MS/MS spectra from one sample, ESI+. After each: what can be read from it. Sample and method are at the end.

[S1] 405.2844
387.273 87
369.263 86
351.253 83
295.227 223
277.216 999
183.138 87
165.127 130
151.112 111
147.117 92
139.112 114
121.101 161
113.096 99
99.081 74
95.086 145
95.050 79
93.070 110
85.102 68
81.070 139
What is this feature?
Tentatively the lipid MG 18:1;O3 (C21H40O7, [M+H]+). Confidence 0.54. Elutes at 7.5 min.
Assigned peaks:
- 81.070: C6H9+
- 85.102: C6H13+
- 93.070: C7H9+
- 95.050: C6H7O+
- 95.086: C7H11+
- 99.081: C6H11O+
- 113.096: C7H13O+
- 121.101: C9H13+
- 139.112: C9H15O+
- 147.117: C11H15+
- 151.112: C10H15O+
- 165.127: C11H17O+
- 183.138: C11H19O2+
- 277.216: C18H29O2+
- 295.227: C18H31O3+
- 351.253: C21H35O4+ loss of 3 H2O
- 369.263: C21H37O5+ loss of 2 H2O

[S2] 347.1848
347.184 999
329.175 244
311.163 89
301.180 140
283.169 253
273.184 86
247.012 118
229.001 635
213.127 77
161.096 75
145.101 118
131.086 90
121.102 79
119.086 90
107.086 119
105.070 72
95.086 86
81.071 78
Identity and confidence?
Ion formula C20H27O5+; adduct and structure open. Confidence 0.98. Elutes at 7.3 min.
Assigned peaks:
- 81.071: C6H9+
- 95.086: C7H11+
- 105.070: C8H9+
- 107.086: C8H11+
- 119.086: C9H11+
- 121.102: C9H13+
- 131.086: C10H11+
- 145.101: C11H13+
- 161.096: C11H13O+
- 213.127: C15H17O+
- 283.169: C19H23O2+ loss of CH2O2 + H2O
- 301.180: C19H25O3+ loss of CH2O2
- 329.175: C20H25O4+ loss of H2O
- 347.184: C20H27O5+ precursor

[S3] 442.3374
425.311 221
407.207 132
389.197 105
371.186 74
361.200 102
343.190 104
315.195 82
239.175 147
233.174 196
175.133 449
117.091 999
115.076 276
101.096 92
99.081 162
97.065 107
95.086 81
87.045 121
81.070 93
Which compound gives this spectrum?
Likely PPG (7), CC(O)COC(C)COC(C)COC(C)COC(C)COC(C)COC(C)CO or a close isomer (C21H44O8, [M+NH4]+). Confidence 0.75. Elutes at 7.2 min.
Structure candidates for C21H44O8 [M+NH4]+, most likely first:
- PPG (7), CC(O)COC(C)COC(C)COC(C)COC(C)COC(C)COC(C)CO (0.24)
- CC(O)COCC(C)OCC(C)OCC(C)OCC(C)OCC(C)OCC(C)O (0.03)
- OCCCOCCCOCCCOCCCOCCCOCCCOCCCO (0.03)
- other (0.70)
Assigned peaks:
- 81.070: C6H9+
- 87.045: C4H7O2+
- 95.086: C7H11+
- 97.065: C6H9O+
- 99.081: C6H11O+
- 101.096: C6H13O+
- 115.076: C6H11O2+
- 117.091: C6H13O2+
- 175.133: C9H19O3+
- 425.311: C21H45O8+ loss of NH3

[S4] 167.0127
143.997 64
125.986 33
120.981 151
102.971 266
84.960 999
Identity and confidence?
Likely inorganic or metal-containing ion. Confidence 0.80. Elutes at 7.5 min.

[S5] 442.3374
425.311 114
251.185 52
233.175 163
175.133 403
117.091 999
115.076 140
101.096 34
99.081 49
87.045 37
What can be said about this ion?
Likely PPG (7), CC(O)COC(C)COC(C)COC(C)COC(C)COC(C)COC(C)CO (C21H44O8, [M+NH4]+). Confidence 0.76. Elutes at 7.1 min.
Structure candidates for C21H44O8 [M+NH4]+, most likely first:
- PPG (7), CC(O)COC(C)COC(C)COC(C)COC(C)COC(C)COC(C)CO (0.76)
- CC(O)COCC(C)OCC(C)OCC(C)OCC(C)OCC(C)OCC(C)O (0.04)
- other (0.20)
Assigned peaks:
- 99.081: C6H11O+
- 115.076: C6H11O2+
- 117.091: C6H13O2+
- 175.133: C9H19O3+
- 233.175: C12H25O4+
- 251.185: C12H27O5+
- 425.311: C21H45O8+ loss of NH3

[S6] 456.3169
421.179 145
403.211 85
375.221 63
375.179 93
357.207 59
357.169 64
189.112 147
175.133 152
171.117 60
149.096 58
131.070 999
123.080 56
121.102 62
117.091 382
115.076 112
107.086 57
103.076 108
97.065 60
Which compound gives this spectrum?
C21H46NO9+; most likely C21H42O9 as [M+NH4]+. No structure assigned. A better scan would help confirm this. Confidence 0.75. Elutes at 7.1 min.
Structure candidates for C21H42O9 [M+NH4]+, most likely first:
- CC(O)COC(C)COC(C)COC(C)COC(C)COC(C)COC(C)C(=O)O (in silico) (0.11)
- CC(O)COC(C)COC(C)COC(C)COC(C)COC(C)COCCC(=O)O (0.03)
- other (0.86)
Assigned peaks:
- 97.065: C6H9O+
- 103.076: C5H11O2+
- 107.086: C8H11+
- 115.076: C6H11O2+
- 117.091: C6H13O2+
- 121.102: C9H13+
- 123.080: C8H11O+
- 131.070: C6H11O3+
- 149.096: C10H13O+
- 171.117: C13H15+
- 175.133: C9H19O3+
- 189.112: C9H17O4+

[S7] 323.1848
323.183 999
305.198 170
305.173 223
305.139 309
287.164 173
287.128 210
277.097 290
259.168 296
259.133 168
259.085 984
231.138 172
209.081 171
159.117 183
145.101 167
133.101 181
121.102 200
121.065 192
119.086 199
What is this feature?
Losses from the precursor: 2 H2O to 287.164, CH2O2 + H2O to 259.168. By mass alone: 159.117 C12H15+, 145.101 C11H13+, 133.101 C10H13+, 121.102 C9H13+, 121.065 C8H9O+, 119.086 C9H11+. Elutes at 7.1 min.

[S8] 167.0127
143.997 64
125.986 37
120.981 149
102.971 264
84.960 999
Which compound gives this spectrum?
Likely inorganic or metal-containing ion. Confidence 0.80. Elutes at 7.6 min.

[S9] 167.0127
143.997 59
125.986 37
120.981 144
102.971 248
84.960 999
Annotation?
Likely inorganic or metal-containing ion. Confidence 0.80. Elutes at 7.9 min.

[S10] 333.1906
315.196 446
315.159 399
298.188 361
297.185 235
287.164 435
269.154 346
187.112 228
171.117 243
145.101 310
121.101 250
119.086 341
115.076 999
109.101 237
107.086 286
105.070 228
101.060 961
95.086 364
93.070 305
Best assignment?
C16H29O7+; most likely C16H28O7 as [M+H]+. No structure assigned. A better scan would help confirm this. Confidence 0.91. Elutes at 7.9 min.
Assigned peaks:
- 93.070: C7H9+
- 95.086: C7H11+
- 101.060: C5H9O2+
- 105.070: C8H9+
- 107.086: C8H11+
- 109.101: C8H13+
- 115.076: C6H11O2+
- 119.086: C9H11+
- 121.101: C9H13+
- 145.101: C11H13+
- 171.117: C13H15+
- 187.112: C13H15O+

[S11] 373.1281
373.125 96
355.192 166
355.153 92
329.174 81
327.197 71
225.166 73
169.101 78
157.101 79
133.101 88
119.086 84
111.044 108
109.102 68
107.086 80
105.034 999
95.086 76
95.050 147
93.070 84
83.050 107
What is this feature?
C20H21O7+; most likely C20H20O7 as [M+H]+. No structure assigned. Confidence 0.73. Elutes at 7.0 min.
Assigned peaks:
- 83.050: C5H7O+
- 93.070: C7H9+
- 95.050: C6H7O+
- 95.086: C7H11+
- 105.034: C7H5O+
- 107.086: C8H11+
- 109.102: C8H13+
- 111.044: C6H7O2+
- 119.086: C9H11+
- 133.101: C10H13+
- 157.101: C12H13+
- 169.101: C13H13+
- 373.125: C20H21O7+ precursor

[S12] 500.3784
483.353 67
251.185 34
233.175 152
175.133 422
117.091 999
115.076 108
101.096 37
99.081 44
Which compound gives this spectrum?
Likely PPG (8), CC(O)COC(C)COC(C)COC(C)COC(C)COC(C)COC(C)COC(C)CO (C24H50O9, [M+NH4]+). Likely class: Organooxygen compounds. Confidence 0.77. Elutes at 7.8 min.
Structure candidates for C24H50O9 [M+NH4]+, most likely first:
- PPG (8), CC(O)COC(C)COC(C)COC(C)COC(C)COC(C)COC(C)COC(C)CO (0.77)
- OCCCOCCCOCCCOCCCOCCCOCCCOCCCOCCCO (0.05)
- CC(O)COC(C)COC(C)COC(C)COCC(C)OCC(C)OCC(C)OCC(C)O (0.04)
- other (0.14)
Assigned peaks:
- 99.081: C6H11O+
- 115.076: C6H11O2+
- 117.091: C6H13O2+
- 175.133: C9H19O3+
- 233.175: C12H25O4+
- 483.353: C24H51O9+ loss of NH3

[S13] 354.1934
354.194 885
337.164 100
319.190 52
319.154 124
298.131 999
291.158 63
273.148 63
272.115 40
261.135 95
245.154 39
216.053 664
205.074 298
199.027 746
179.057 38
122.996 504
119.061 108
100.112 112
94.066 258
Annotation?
Losses from the precursor: C4H8 to 298.131. By mass alone: 119.061 C7H7N2+, 100.112 C6H14N+, 94.066 C6H8N+. Candidate ion formulas, none certain: C18H29ClN3O2+ (score 0.35, explains 69%). Elutes at 7.2 min.

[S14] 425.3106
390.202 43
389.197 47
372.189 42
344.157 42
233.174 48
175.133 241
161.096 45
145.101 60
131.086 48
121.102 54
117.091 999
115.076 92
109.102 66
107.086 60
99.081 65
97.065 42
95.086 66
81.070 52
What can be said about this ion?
Likely PPG (7), CC(O)COC(C)COC(C)COC(C)COC(C)COC(C)COC(C)CO or a close isomer (C21H44O8, [M+H]+). Likely class: Organooxygen compounds. Confidence 0.80. Elutes at 7.0 min.
Structure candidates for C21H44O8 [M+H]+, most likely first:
- PPG (7), CC(O)COC(C)COC(C)COC(C)COC(C)COC(C)COC(C)CO (0.29)
- CC(O)COCC(C)OCC(C)OCC(C)OCC(C)OCC(C)OCC(C)O (0.05)
- OCCCOCCCOCCCOCCCOCCCOCCCOCCCO (0.04)
- other (0.62)
Assigned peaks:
- 81.070: C6H9+
- 95.086: C7H11+
- 97.065: C6H9O+
- 99.081: C6H11O+
- 107.086: C8H11+
- 109.102: C8H13+
- 115.076: C6H11O2+
- 117.091: C6H13O2+
- 121.102: C9H13+
- 131.086: C10H11+
- 145.101: C11H13+
- 161.096: C11H13O+
- 175.133: C9H19O3+
- 233.174: C12H25O4+

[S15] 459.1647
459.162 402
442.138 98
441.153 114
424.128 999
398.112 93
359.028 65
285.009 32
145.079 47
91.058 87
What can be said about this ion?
Losses from the precursor: H2O + NH3 to 424.128. Candidate ion formulas, none certain: C16H31N2O11S+ (score 0.11, explains 74%). Elutes at 7.7 min.

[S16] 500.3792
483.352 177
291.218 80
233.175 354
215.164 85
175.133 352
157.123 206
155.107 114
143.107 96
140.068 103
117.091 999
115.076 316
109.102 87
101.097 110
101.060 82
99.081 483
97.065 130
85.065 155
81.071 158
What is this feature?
C24H54NO9+; most likely C24H50O9 as [M+NH4]+. No structure assigned. A better scan would help confirm this. Confidence 0.87. Elutes at 8.0 min.
Structure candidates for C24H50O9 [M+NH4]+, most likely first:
- PPG (8), CC(O)COC(C)COC(C)COC(C)COC(C)COC(C)COC(C)COC(C)CO (0.11)
- OCCCOCCCOCCCOCCCOCCCOCCCOCCCOCCCO (0.05)
- other (0.84)
Assigned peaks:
- 81.071: C6H9+
- 85.065: C5H9O+
- 97.065: C6H9O+
- 99.081: C6H11O+
- 101.060: C5H9O2+
- 101.097: C6H13O+
- 109.102: C8H13+
- 115.076: C6H11O2+
- 117.091: C6H13O2+
- 143.107: C8H15O2+
- 155.107: C9H15O2+
- 157.123: C9H17O2+
- 175.133: C9H19O3+
- 215.164: C12H23O3+
- 233.175: C12H25O4+

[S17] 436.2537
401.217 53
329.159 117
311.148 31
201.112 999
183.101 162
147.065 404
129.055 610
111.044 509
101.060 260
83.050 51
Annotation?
Likely (AA-BD)2 linear, O=C(O)CCCCC(=O)OCCCCOC(=O)CCCCC(=O)OCCCCO (C20H34O9, [M+NH4]+). Confidence 0.82. Elutes at 7.4 min.
Structure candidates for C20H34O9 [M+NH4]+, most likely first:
- (AA-BD)2 linear, O=C(O)CCCCC(=O)OCCCCOC(=O)CCCCC(=O)OCCCCO (0.82)
- other (0.18)
Assigned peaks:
- 83.050: C5H7O+
- 101.060: C5H9O2+
- 111.044: C6H7O2+
- 129.055: C6H9O3+
- 147.065: C6H11O4+
- 183.101: C10H15O3+
- 201.112: C10H17O4+
- 401.217: C20H33O8+ loss of H2O + NH3

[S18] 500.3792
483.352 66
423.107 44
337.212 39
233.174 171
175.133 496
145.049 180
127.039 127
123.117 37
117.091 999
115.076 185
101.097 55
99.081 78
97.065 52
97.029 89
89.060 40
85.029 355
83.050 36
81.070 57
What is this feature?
Tentatively PPG (8), CC(O)COC(C)COC(C)COC(C)COC(C)COC(C)COC(C)COC(C)CO or a related isomer (C24H50O9, [M+NH4]+). Likely class: Organooxygen compounds. Confidence 0.54. Elutes at 7.6 min.
Structure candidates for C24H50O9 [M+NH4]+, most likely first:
- PPG (8), CC(O)COC(C)COC(C)COC(C)COC(C)COC(C)COC(C)COC(C)CO (0.18)
- OCCCOCCCOCCCOCCCOCCCOCCCOCCCOCCCO (0.04)
- other (0.78)
Assigned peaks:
- 81.070: C6H9+
- 85.029: C4H5O2+
- 89.060: C4H9O2+
- 97.029: C5H5O2+
- 97.065: C6H9O+
- 99.081: C6H11O+
- 101.097: C6H13O+
- 115.076: C6H11O2+
- 117.091: C6H13O2+
- 127.039: C6H7O3+
- 145.049: C6H9O4+
- 175.133: C9H19O3+
- 483.352: C24H51O9+ loss of NH3

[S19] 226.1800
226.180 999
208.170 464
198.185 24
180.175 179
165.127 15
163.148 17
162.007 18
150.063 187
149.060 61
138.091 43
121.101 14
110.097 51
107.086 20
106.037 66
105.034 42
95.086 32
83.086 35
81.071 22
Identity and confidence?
Ion formula C13H24NO2+; adduct and structure open. A better scan would help confirm this. Confidence 0.96. Elutes at 7.5 min.
Assigned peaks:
- 81.071: C6H9+
- 83.086: C6H11+
- 95.086: C7H11+
- 105.034: C7H5O+
- 107.086: C8H11+
- 110.097: C7H12N+
- 138.091: C8H12NO+ loss of C5H12O
- 180.175: C12H22N+ loss of CH2O2
- 198.185: C12H24NO+ loss of CO
- 208.170: C13H22NO+ loss of H2O
- 226.180: C13H24NO2+ precursor

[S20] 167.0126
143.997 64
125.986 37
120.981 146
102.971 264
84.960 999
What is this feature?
Likely inorganic or metal-containing ion. Confidence 0.80. Elutes at 8.0 min.

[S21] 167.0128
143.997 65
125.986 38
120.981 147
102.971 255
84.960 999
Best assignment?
Likely inorganic or metal-containing ion. Confidence 0.80. Elutes at 7.7 min.

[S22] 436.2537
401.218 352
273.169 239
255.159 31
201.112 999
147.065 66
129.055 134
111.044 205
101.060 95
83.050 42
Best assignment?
Likely (AA-BD)2 linear, O=C(O)CCCCC(=O)OCCCCOC(=O)CCCCC(=O)OCCCCO or a close isomer (C20H34O9, [M+NH4]+). Confidence 0.72. Elutes at 7.8 min.
Structure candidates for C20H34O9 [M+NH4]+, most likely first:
- (AA-BD)2 linear, O=C(O)CCCCC(=O)OCCCCOC(=O)CCCCC(=O)OCCCCO (0.11)
- O=C(O)CCCCC(=O)OCCCCOCCCCOC(=O)CCCCC(=O)O (in silico) (0.03)
- other (0.86)
Assigned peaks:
- 83.050: C5H7O+
- 101.060: C5H9O2+
- 111.044: C6H7O2+
- 129.055: C6H9O3+
- 147.065: C6H11O4+
- 201.112: C10H17O4+
- 273.169: C14H25O5+
- 401.218: C20H33O8+ loss of H2O + NH3

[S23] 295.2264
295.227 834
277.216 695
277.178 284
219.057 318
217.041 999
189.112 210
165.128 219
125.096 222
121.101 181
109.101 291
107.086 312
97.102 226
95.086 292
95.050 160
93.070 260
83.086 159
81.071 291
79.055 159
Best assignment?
Ion formula C18H31O3+; adduct and structure open. Confidence 1.00. Elutes at 8.2 min.
Assigned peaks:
- 79.055: C6H7+
- 81.071: C6H9+
- 83.086: C6H11+
- 93.070: C7H9+
- 95.050: C6H7O+
- 95.086: C7H11+
- 97.102: C7H13+
- 107.086: C8H11+
- 109.101: C8H13+
- 121.101: C9H13+
- 125.096: C8H13O+
- 165.128: C11H17O+
- 277.216: C18H29O2+ loss of H2O
- 295.227: C18H31O3+ precursor

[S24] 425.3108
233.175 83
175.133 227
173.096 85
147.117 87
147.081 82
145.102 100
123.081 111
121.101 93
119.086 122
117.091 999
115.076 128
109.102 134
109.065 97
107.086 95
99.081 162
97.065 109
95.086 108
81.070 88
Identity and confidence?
Likely PPG (7), CC(O)COC(C)COC(C)COC(C)COC(C)COC(C)COC(C)CO or a close isomer (C21H44O8, [M+H]+). Confidence 0.78. Elutes at 7.1 min.
Structure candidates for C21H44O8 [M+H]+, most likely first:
- PPG (7), CC(O)COC(C)COC(C)COC(C)COC(C)COC(C)COC(C)CO (0.29)
- CC(O)COCC(C)OCC(C)OCC(C)OCC(C)OCC(C)OCC(C)O (0.05)
- OCCCOCCCOCCCOCCCOCCCOCCCOCCCO (0.04)
- other (0.62)
Assigned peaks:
- 81.070: C6H9+
- 95.086: C7H11+
- 97.065: C6H9O+
- 99.081: C6H11O+
- 107.086: C8H11+
- 109.065: C7H9O+
- 109.102: C8H13+
- 115.076: C6H11O2+
- 117.091: C6H13O2+
- 119.086: C9H11+
- 121.101: C9H13+
- 123.081: C8H11O+
- 145.102: C11H13+
- 147.081: C10H11O+
- 147.117: C11H15+
- 173.096: C12H13O+
- 175.133: C9H19O3+
- 233.175: C12H25O4+

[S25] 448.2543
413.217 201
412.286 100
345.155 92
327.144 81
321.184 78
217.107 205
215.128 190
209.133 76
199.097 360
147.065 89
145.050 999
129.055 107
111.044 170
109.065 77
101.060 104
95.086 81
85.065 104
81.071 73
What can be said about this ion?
C21H38NO9+; most likely C21H34O9 as [M+NH4]+. No structure assigned. Confidence 0.76. Elutes at 8.2 min.
Assigned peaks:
- 81.071: C6H9+
- 85.065: C5H9O+
- 95.086: C7H11+
- 101.060: C5H9O2+
- 109.065: C7H9O+
- 111.044: C6H7O2+
- 129.055: C6H9O3+
- 145.050: C6H9O4+
- 147.065: C6H11O4+
- 199.097: C10H15O4+
- 209.133: C16H17+
- 215.128: C11H19O4+
- 217.107: C10H17O5+
- 345.155: C16H25O8+
- 413.217: C21H33O8+ loss of H2O + NH3

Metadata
Source given for the study: environmental samples
Acquired on: Q Exactive
Preparation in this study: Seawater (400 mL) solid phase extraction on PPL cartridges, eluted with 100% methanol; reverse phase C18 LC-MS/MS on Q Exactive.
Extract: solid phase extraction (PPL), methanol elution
Setting: reef
Method: C18 reverse phase, Q Exactive
Material: seawater dissolved organic matter
Depth (m): 10
Dataset: DOM samples from Aruba 2019
Accession: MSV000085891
